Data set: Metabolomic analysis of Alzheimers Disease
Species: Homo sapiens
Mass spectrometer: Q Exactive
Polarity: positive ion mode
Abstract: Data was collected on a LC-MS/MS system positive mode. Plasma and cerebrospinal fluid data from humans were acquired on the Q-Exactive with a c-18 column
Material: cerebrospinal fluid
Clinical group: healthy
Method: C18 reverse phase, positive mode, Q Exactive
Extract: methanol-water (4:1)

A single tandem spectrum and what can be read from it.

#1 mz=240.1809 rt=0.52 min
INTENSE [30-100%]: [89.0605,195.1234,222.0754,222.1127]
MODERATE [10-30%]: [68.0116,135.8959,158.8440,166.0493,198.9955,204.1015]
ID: Best ion formula, uncertain: C10H26NO5+.
